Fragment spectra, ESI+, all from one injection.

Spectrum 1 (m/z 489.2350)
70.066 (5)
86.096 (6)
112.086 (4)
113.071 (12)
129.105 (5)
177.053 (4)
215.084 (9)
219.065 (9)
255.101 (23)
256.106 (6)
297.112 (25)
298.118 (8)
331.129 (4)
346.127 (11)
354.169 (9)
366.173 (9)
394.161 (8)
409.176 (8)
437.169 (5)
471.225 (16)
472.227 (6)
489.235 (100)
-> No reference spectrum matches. Formula candidates: C24H33N4O7+ (score 0.19, explains 92%). Losses from the precursor: H2O to 471.225. Low-mass fragments fit 86.096 C5H12N+, 70.066 C4H8N+. Often a marker: 86.096 (leucine or isoleucine immonium), 70.066 (proline immonium); isomers are possible. tR 197 s.

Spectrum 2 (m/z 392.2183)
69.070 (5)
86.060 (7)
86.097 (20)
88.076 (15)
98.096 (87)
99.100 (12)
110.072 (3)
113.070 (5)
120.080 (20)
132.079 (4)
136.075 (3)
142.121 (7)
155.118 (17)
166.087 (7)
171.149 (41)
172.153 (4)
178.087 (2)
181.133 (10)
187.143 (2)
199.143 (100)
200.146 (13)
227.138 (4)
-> Ion formula probably C20H30N3O5+. tR 198 s.
Assigned peaks: 69.070 C5H9+; 86.060 C4H8NO+; 86.097 C5H12N+; 88.076 C4H10NO+; 98.096 C6H12N+; 113.070 C5H9N2O+; 120.080 C8H10N+; 142.121 C8H16NO+; 155.118 C8H15N2O+; 166.087 C9H12NO2+; 171.149 C9H19N2O+; 181.133 C10H17N2O+; 199.143 C10H19N2O2+; 227.138 C11H19N2O3+

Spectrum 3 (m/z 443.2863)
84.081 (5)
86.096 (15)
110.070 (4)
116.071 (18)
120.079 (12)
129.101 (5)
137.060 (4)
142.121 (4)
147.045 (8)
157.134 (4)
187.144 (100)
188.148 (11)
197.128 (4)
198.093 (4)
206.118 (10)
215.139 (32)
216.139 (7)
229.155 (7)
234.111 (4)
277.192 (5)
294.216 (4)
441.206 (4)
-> Ion formula probably C21H39N4O6+. tR 202 s.
Assigned peaks: 84.081 C5H10N+; 86.096 C5H12N+; 116.071 C5H10NO2+; 120.079 C8H10N+; 129.101 C6H13N2O+; 137.060 C8H9O2+; 147.045 C9H7O2+; 157.134 C8H17N2O+; 187.144 C9H19N2O2+; 197.128 C10H17N2O2+; 206.118 C12H16NO2+; 215.139 C10H19N2O3+; 229.155 C11H21N2O3+; 234.111 C13H16NO3+; 277.192 C16H25N2O2+

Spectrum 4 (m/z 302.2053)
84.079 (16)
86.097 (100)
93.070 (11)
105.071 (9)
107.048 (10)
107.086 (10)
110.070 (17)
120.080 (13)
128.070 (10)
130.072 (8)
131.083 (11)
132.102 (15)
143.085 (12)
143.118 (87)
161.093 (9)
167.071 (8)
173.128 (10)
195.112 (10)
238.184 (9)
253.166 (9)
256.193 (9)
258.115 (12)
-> Ion C14H28N3O4+, likely [M+H]+ of C14H27N3O4; structure open. This scan alone may not settle the call. tR 196 s.
Assigned peaks: 84.079 C5H10N+; 86.097 C5H12N+; 93.070 C7H9+; 105.071 C8H9+; 107.048 C7H7O+; 107.086 C8H11+; 110.070 C5H8N3+; 120.080 C8H10N+; 128.070 C6H10NO2+; 132.102 C6H14NO2+; 143.085 C11H11+; 143.118 C7H15N2O+; 161.093 C6H13N2O3+; 173.128 C8H17N2O2+

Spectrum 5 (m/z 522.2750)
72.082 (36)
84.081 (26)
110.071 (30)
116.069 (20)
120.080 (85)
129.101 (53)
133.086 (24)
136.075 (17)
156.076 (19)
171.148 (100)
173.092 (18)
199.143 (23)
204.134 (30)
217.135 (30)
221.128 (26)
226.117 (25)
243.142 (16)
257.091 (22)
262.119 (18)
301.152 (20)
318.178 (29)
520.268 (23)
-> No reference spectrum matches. No confident formula. Low-mass fragments fit 116.069 C5H10NO2+, 84.081 C5H10N+, 72.082 C4H10N+. Often a marker: 84.081 (lysine or pipecolate immonium); isomers are possible. tR 202 s.

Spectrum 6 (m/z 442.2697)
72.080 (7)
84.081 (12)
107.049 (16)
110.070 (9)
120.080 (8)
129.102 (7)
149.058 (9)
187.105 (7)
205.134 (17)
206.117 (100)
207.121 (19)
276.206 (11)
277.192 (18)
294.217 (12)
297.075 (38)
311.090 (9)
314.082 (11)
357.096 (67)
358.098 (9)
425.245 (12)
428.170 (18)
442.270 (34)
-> Ion formula probably C25H36N3O4+. tR 197 s.
Candidates for C25H35N3O4 [M+H]+, with the chance of each: NCCCCN(CCCNC(=O)CCc1ccc(O)cc1)C(=O)CCc1ccc(O)cc1 (in silico), p=0.12; O=C(CCc1ccc(O)cc1)NCCCCNCCCNC(=O)CCc1ccc(O)cc1 (in silico), p=0.03; something else, p=0.85
Assigned peaks: 72.080 C4H10N+; 84.081 C5H10N+; 107.049 C7H7O+; 110.070 C5H8N3+; 120.080 C8H10N+; 129.102 C6H13N2O+; 205.134 C12H17N2O+; 206.117 C12H16NO2+; 276.206 C16H26N3O+; 294.217 C16H28N3O2+; 425.245 C25H33N2O4+; 442.270 precursor

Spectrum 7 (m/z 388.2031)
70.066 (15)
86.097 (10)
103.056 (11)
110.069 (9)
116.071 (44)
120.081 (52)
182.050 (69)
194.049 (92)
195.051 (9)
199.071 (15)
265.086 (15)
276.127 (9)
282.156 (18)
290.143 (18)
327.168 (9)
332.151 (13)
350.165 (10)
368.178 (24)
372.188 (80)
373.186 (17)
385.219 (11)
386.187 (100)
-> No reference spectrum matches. No confident formula. Low-mass fragments fit 120.081 C8H10N+, 116.071 C5H10NO2+, 86.097 C5H12N+, 70.066 C4H8N+. Often a marker: 120.081 (phenylalanine immonium); isomers are possible. tR 211 s.

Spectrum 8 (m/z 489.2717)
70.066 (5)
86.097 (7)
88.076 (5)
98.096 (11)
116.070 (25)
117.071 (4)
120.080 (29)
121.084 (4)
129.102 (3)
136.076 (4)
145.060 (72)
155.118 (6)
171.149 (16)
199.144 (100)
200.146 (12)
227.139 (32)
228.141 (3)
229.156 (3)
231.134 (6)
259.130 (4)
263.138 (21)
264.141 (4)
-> Ion formula probably C25H37N4O6+. tR 210 s.
Assigned peaks: 70.066 C4H8N+; 86.097 C5H12N+; 88.076 C4H10NO+; 98.096 C6H12N+; 116.070 C5H10NO2+; 120.080 C8H10N+; 136.076 C8H10NO+; 145.060 C5H9N2O3+; 155.118 C8H15N2O+; 171.149 C9H19N2O+; 199.144 C10H19N2O2+; 227.139 C11H19N2O3+; 231.134 C10H19N2O4+; 263.138 C14H19N2O3+

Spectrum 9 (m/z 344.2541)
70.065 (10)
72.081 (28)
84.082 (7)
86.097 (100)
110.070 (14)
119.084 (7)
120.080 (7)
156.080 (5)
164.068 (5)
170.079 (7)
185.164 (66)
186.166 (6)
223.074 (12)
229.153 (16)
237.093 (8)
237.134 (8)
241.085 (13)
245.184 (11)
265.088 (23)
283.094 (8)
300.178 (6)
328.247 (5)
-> Ion formula probably C17H34N3O4+. tR 197 s.
Candidates for C17H33N3O4 [M+H]+, with the chance of each: Leu-Val-Ile, CCC(C)C(NC(=O)C(NC(=O)C(N)CC(C)C)C(C)C)C(=O)O, p=0.10; Ile-Val-Leu, CCC(C)C(N)C(=O)NC(C(=O)NC(CC(C)C)C(=O)O)C(C)C, p=0.06; Leu-Val-Leu, CC(C)CC(N)C(=O)NC(C(=O)NC(CC(C)C)C(=O)O)C(C)C, p=0.05; Val-Ile-Leu, CCC(C)C(NC(=O)C(N)C(C)C)C(=O)NC(CC(C)C)C(=O)O, p=0.05; something else, p=0.74
Assigned peaks: 70.065 C4H8N+; 72.081 C4H10N+; 84.082 C5H10N+; 86.097 C5H12N+; 110.070 C5H8N3+; 119.084 C9H11+; 120.080 C8H10N+; 156.080 C11H10N+; 185.164 C10H21N2O+; 229.153 C11H21N2O3+; 245.184 C12H25N2O3+

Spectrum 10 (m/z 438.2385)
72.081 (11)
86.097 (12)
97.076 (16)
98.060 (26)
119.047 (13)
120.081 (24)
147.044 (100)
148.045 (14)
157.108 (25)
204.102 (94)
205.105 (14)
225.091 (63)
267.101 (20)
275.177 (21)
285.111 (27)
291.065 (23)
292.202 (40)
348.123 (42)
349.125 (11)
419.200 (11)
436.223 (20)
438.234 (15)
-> Likely Dicoumaroyl Spermidine, O=C(C=Cc1ccc(O)cc1)NCCCCNCCCNC(=O)C=Cc1ccc(O)cc1 or a close isomer (C25H31N3O4, [M+H]+). tR 210 s.
Candidates for C25H31N3O4 [M+H]+, with the chance of each: Dicoumaroyl Spermidine, O=C(C=Cc1ccc(O)cc1)NCCCCNCCCNC(=O)C=Cc1ccc(O)cc1, p=0.48; O=C1CC(c2ccc(O)cc2)NCCCN(C(=O)C=Cc2ccc(O)cc2)CCCCN1, p=0.18; something else, p=0.34
Assigned peaks: 72.081 C4H10N+; 86.097 C5H12N+; 97.076 C5H9N2+; 98.060 C5H8NO+; 120.081 C8H10N+; 147.044 C9H7O2+; 204.102 C12H14NO2+; 225.091 C15H13O2+; 267.101 C17H15O3+; 285.111 C17H17O4+; 292.202 C16H26N3O2+; 438.234 precursor

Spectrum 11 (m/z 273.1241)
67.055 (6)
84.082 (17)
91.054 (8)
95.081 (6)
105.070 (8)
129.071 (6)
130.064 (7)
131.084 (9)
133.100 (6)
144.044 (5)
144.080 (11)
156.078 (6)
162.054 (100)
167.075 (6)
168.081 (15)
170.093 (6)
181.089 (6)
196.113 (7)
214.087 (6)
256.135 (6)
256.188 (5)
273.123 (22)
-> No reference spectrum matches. Formula candidates: C15H17N2O3+ (score 0.72, explains 85%). If right, neutral C15H16N2O3, [M+H]+. Assuming C15H17N2O3+: main product ions: 214.087 C13H12NO2+, 196.113 C14H14N+, 168.081 C12H10N+, 162.054 C9H8NO2+, 144.080 C10H10N+, 144.044 C9H6NO+, 133.100 C10H13+, 131.084 C10H11+, 130.064 C9H8N+, 129.071 C10H9+, 105.070 C8H9+, 91.054 C7H7+, 84.082 C5H10N+, 67.055 C5H7+. Losses from the precursor: C5H7NO3 to 144.080. tR 211 s.

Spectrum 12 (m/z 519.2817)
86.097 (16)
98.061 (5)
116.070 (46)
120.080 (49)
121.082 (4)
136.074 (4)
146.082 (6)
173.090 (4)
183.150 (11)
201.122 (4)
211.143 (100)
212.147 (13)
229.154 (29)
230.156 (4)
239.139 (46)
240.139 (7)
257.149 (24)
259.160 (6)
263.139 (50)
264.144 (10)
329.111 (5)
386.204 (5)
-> Ion C26H39N4O7+, likely [M+H]+ of C26H38N4O7; structure open. tR 209 s.
Assigned peaks: 86.097 C5H12N+; 98.061 C5H8NO+; 116.070 C5H10NO2+; 120.080 C8H10N+; 146.082 C6H12NO3+; 173.090 C7H13N2O3+; 183.150 C10H19N2O+; 211.143 C11H19N2O2+; 229.154 C11H21N2O3+; 239.139 C12H19N2O3+; 240.139 C16H18NO+; 257.149 C12H21N2O4+; 263.139 C14H19N2O3+

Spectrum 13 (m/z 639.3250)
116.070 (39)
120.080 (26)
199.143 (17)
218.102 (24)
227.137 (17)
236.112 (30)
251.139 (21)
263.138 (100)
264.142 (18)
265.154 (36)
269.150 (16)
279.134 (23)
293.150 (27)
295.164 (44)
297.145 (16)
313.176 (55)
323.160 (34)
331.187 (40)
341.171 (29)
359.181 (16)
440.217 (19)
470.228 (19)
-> Ion C30H47N4O11+, likely [M+H]+ of C30H46N4O11; structure open. This scan alone may not settle the call. tR 208 s.
Candidates for C30H46N4O11 [M+H]+, with the chance of each: CC(C)CC(NC(=O)C(NCC(=O)C(O)C(O)C(O)CO)C(C)O)C(=O)NC(Cc1ccccc1)C(=O)N1CCCC1C(=O)O (in silico), p=0.07; CCC(C)C(NC(=O)C(NCC(=O)C(O)C(O)C(O)CO)C(C)O)C(=O)NC(Cc1ccccc1)C(=O)N1CCCC1C(=O)O (in silico), p=0.07; something else, p=0.86
Assigned peaks: 116.070 C5H10NO2+; 120.080 C8H10N+; 199.143 C10H19N2O2+; 218.102 C9H16NO5+; 227.137 C11H19N2O3+; 236.112 C9H18NO6+; 251.139 C13H19N2O3+; 263.138 C14H19N2O3+; 265.154 C14H21N2O3+; 269.150 C13H21N2O4+; 295.164 C15H23N2O4+; 297.145 C14H21N2O5+; 323.160 C16H23N2O5+; 359.181 C16H27N2O7+

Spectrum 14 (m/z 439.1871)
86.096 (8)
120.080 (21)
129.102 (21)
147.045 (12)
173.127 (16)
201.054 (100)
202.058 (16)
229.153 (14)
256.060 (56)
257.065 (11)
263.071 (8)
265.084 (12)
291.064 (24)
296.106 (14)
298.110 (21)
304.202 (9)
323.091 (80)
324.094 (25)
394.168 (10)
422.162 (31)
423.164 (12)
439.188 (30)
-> Ion C24H27N2O6+, likely [M+H]+ of C24H26N2O6; structure open. tR 207 s.
Assigned peaks: 86.096 C5H12N+; 120.080 C8H10N+; 129.102 C6H13N2O+; 147.045 C9H7O2+; 173.127 C8H17N2O2+; 201.054 C12H9O3+; 256.060 C14H10NO4+; 263.071 C17H11O3+; 265.084 C17H13O3+; 291.064 C18H11O4+; 296.106 C21H14NO+; 323.091 C19H15O5+; 422.162 C24H24NO6+; 439.188 precursor

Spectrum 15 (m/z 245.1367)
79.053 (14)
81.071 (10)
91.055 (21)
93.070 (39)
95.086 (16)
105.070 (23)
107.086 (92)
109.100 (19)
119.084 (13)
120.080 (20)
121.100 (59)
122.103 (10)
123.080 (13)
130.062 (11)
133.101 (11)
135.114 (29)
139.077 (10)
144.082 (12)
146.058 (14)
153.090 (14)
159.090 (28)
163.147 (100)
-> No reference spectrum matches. Formula candidates: C12H21O5+ (score 0.20, explains 81%); C16H21S+ (score 0.18, explains 66%). Low-mass fragments fit 107.086 C8H11+, 105.070 C8H9+, 95.086 C7H11+, 93.070 C7H9+, 81.071 C6H9+. tR 202 s.

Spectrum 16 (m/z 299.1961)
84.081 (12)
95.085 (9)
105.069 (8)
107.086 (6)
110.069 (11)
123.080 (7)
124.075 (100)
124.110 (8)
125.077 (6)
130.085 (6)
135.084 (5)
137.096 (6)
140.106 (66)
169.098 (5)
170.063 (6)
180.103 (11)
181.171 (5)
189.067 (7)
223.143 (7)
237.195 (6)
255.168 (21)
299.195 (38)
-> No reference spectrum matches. Formula candidates: C15H27N2O4+ (score 0.43, explains 81%). Low-mass fragments fit 107.086 C8H11+, 84.081 C5H10N+. tR 206 s.

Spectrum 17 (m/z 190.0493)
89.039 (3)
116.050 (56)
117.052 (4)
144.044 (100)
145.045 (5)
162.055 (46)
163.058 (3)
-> [M+H]+ of C10H7NO3; a weak lead is Kynurenic acid, O=C(O)c1cc(=O)c2ccccc2[nH]1 or something close to it. tR 210 s.
Candidates for C10H7NO3 [M+H]+, with the chance of each: Kynurenic acid, O=C(O)c1cc(=O)c2ccccc2[nH]1, p=0.38; 8-hydroxy-2-quinolinecarboxylic acid, O=C(O)c1ccc2cccc(O)c2n1, p=0.05; something else, p=0.57
Assigned peaks: 116.050 C8H6N+; 144.044 C9H6NO+; 162.055 C9H8NO2+

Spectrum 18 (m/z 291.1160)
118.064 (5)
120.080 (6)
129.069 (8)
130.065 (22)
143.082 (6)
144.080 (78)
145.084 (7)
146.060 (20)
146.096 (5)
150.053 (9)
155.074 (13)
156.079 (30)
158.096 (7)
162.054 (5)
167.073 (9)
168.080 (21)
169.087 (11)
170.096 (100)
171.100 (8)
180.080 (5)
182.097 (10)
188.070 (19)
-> Ion C15H19N2O2S+, likely [M+H]+ of C15H18N2O2S; structure open. tR 203 s.
Candidates for C15H18N2O2S [M+H]+, with the chance of each: CSCCC1NC(C(=O)O)Cc2c1[nH]c1ccccc21 (in silico), p=0.18; something else, p=0.82
Assigned peaks: 118.064 C8H8N+; 120.080 C8H10N+; 129.069 C10H9+; 130.065 C9H8N+; 143.082 C6H11N2O2+; 144.080 C10H10N+; 146.060 C9H8NO+; 146.096 C10H12N+; 150.053 C8H8NO2+; 156.079 C11H10N+; 158.096 C11H12N+; 162.054 C9H8NO2+; 168.080 C12H10N+; 170.096 C12H12N+; 180.080 C13H10N+; 182.097 C13H12N+; 188.070 C11H10NO2+

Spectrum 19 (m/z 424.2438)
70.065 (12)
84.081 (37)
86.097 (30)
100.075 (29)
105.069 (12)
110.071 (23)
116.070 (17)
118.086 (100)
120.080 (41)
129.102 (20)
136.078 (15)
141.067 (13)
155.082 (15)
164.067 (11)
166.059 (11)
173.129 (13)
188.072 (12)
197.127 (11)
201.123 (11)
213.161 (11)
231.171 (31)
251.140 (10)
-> Ion C21H34N3O6+, likely [M+H]+ of C21H33N3O6; structure open. This scan alone may not settle the call. tR 201 s.
Assigned peaks: 70.065 C4H8N+; 84.081 C5H10N+; 86.097 C5H12N+; 100.075 C5H10NO+; 105.069 C8H9+; 110.071 C5H8N3+; 116.070 C5H10NO2+; 118.086 C5H12NO2+; 120.080 C8H10N+; 129.102 C6H13N2O+; 141.067 C6H9N2O2+; 155.082 C7H11N2O2+; 166.059 C7H8N3O2+; 173.129 C8H17N2O2+; 197.127 C10H17N2O2+; 201.123 C9H17N2O3+; 213.161 C11H21N2O2+

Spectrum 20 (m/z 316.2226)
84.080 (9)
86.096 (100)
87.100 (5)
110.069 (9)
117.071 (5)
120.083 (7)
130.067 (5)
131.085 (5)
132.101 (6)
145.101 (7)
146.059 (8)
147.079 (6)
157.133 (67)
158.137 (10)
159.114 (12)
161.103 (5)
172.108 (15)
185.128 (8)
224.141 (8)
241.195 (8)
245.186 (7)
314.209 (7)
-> Ion C15H30N3O4+, likely [M+H]+ of C15H29N3O4; structure open. This scan alone may not settle the call. tR 195 s.
Assigned peaks: 84.080 C5H10N+; 86.096 C5H12N+; 110.069 C5H8N3+; 117.071 C9H9+; 131.085 C10H11+; 132.101 C6H14NO2+; 145.101 C11H13+; 146.059 C9H8NO+; 147.079 C10H11O+; 157.133 C8H17N2O+; 159.114 C7H15N2O2+; 172.108 C7H14N3O2+; 185.128 C9H17N2O2+; 245.186 C12H25N2O3+

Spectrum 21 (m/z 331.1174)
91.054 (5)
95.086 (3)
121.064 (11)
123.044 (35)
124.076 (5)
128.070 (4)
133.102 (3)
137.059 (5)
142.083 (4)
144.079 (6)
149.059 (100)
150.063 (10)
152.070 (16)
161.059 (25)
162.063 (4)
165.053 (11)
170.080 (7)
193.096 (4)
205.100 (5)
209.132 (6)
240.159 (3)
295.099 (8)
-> Ion formula probably C18H19O6+. This scan alone may not settle the call. tR 205 s.
Assigned peaks: 91.054 C7H7+; 121.064 C8H9O+; 123.044 C7H7O2+; 137.059 C8H9O2+; 149.059 C9H9O2+; 161.059 C10H9O2+; 165.053 C9H9O3+; 205.100 C16H13+; 209.132 C16H17+

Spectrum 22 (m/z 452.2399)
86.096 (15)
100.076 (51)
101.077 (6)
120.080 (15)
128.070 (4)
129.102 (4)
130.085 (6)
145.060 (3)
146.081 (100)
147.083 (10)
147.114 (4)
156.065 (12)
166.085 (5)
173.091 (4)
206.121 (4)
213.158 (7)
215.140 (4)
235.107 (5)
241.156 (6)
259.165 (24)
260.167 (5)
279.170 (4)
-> Ion C22H34N3O7+, likely [M+H]+ of C22H33N3O7; structure open. This scan alone may not settle the call. tR 206 s.
Assigned peaks: 86.096 C5H12N+; 100.076 C5H10NO+; 120.080 C8H10N+; 128.070 C6H10NO2+; 129.102 C6H13N2O+; 130.085 C6H12NO2+; 146.081 C6H12NO3+; 156.065 C7H10NO3+; 166.085 C9H12NO2+; 173.091 C7H13N2O3+; 213.158 C11H21N2O2+; 215.140 C10H19N2O3+; 235.107 C12H15N2O3+; 259.165 C12H23N2O4+; 279.170 C15H23N2O3+

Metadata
Sample origin: Mus musculus
Acquired on: maXis
Preparation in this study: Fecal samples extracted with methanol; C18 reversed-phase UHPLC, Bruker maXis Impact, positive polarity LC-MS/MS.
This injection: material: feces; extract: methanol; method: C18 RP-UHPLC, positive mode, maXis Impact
Title: SEED Mouse Fecal
MassIVE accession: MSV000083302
